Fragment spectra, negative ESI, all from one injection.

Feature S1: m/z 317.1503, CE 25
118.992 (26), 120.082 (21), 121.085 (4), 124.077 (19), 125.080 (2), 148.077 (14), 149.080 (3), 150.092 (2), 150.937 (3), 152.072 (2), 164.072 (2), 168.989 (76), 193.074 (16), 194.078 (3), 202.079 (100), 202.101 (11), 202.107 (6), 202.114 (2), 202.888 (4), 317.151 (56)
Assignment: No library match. Formula: undetermined. Observed at 901 s.

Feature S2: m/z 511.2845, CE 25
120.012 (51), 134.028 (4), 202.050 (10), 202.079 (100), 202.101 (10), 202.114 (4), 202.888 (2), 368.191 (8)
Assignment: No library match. Ranked ion formulas (unconfirmed): C26H43N2O6S- (score 0.52, explains 83%). Top candidate: [M-H]- of C26H44N2O6S. Under C26H43N2O6S-: main product ions: 368.191 C19H30NO4S-, 202.050 C11H8NO3-, 120.012 C3H6NO2S-. Observed at 883 s.

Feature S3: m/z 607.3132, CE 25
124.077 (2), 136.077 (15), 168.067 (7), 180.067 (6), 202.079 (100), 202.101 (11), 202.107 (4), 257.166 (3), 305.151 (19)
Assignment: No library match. Formula: undetermined. Observed at 963 s.

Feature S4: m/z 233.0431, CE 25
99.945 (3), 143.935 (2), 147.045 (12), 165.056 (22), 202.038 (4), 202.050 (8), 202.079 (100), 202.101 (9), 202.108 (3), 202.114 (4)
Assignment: The ion is C10H10NaO5-. This ion alone may not settle the call. Some main peaks are unassigned, so the spectrum may be mixed. Observed at 869 s.

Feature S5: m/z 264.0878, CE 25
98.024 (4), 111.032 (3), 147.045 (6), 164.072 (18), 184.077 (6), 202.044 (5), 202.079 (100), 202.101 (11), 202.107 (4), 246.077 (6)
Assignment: C13H14NO5-; most likely C13H15NO5 as [M-H]-. No structure assigned. Some main peaks are unassigned, so the spectrum may be mixed. Observed at 855 s.

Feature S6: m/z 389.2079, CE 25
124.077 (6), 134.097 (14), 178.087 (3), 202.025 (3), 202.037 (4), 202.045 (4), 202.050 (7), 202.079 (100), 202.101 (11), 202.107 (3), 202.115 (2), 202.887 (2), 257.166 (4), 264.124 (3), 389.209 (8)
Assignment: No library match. Formula: undetermined. Observed at 947 s.

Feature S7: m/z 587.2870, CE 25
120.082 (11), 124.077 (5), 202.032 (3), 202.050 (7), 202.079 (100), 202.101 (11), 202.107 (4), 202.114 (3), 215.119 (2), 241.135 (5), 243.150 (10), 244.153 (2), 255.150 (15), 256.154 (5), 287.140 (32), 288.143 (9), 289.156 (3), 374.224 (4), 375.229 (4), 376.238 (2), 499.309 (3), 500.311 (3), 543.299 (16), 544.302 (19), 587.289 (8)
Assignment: Ion formula probably C33H39N4O6-. The call may need more than this one scan. Observed at 930 s.
Chance of each structure for C33H40N4O6 [M-H]-: 18% C=CC1=C(C)C(CC2=NC(=Cc3[nH]c(CC4NC(=O)C(C)=C4CC)c(C)c3CCC(=O)O)C(CCC(=O)O)=C2C)NC1=O; 4% C=CC1=C(C)C(=O)NC1Cc1[nH]c(Cc2[nH]c3c(c2C)C(=O)CC3=C2NC(C(=O)O)C(C)C2CCC(=O)O)c(CC)c1C; 78% other
Fragment ions: 587.289: C33H39N4O6- precursor; 543.299: C32H39N4O4- (loss of CO2); 375.229: C21H31N2O4-; 287.140: C16H19N2O3-; 255.150: C16H19N2O-; 243.150: C15H19N2O-; 241.135: C15H17N2O-; 202.050: C11H8NO3-; 124.077: C7H10NO-; 120.082: C8H10N-

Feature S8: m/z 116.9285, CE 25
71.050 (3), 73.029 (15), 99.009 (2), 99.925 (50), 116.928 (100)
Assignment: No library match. Formula: undetermined. Observed at 859 s.

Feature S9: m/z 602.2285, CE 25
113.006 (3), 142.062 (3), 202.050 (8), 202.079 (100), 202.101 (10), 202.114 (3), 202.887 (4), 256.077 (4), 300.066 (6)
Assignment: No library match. Ranked ion formulas (unconfirmed): C34H34F2N3O3S- (score 0.48, explains 84%); C31H35F3N3O4S- (score 0.43, explains 84%). Observed at 853 s.

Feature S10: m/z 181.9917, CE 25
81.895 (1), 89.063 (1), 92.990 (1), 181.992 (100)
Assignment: Ion formula probably C7H4NO3S-. Observed at 934 s.

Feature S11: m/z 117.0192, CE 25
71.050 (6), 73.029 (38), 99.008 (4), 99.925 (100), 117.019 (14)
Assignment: C4H5O4-; most likely C4H6O4 as [M-H]-. No structure assigned. The spectrum may be mixed. Observed at 924 s.

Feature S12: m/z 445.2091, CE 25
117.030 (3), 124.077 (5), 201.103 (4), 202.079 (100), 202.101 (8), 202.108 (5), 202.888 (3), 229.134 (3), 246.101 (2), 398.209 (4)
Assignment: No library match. Ranked ion formulas (unconfirmed): C22H29N4O6- (score 0.82, explains 82%). Top candidate: [M-H]- of C22H30N4O6. Observed at 939 s.

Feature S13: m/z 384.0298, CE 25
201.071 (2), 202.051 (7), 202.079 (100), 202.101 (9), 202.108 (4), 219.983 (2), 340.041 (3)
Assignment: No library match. Formula: undetermined. Observed at 870 s.

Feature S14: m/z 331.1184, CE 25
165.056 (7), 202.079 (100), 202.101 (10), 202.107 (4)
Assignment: [2M-H]- of C9H10O3, probably 3-phenyllactic acid, O=C(O)C(O)Cc1ccccc1. This ion alone may not settle the call. Observed at 871 s.
Fragment ions: 165.056: C9H9O3-

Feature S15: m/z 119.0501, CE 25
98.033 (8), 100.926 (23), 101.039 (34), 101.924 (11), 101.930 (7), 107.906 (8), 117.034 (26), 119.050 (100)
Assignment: C8H7O-; most likely C8H8O as [M-H]-. No structure assigned. Observed at 870 s.

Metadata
Organism: Homo sapiens
Instrument: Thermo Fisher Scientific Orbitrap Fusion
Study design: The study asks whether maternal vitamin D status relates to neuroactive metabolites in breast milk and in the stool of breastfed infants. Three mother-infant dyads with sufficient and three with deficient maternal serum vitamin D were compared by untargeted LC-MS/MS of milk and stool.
Extract: methanol
Clinical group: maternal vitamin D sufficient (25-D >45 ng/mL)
Material: infant stool
Run details: chromatography: Reversed phase; Phenomenex Luna C18 (100 mm x 1 mm, 3-micron, 100 angstrom Pore); sample source: Infant Stool MS Ionization
Project: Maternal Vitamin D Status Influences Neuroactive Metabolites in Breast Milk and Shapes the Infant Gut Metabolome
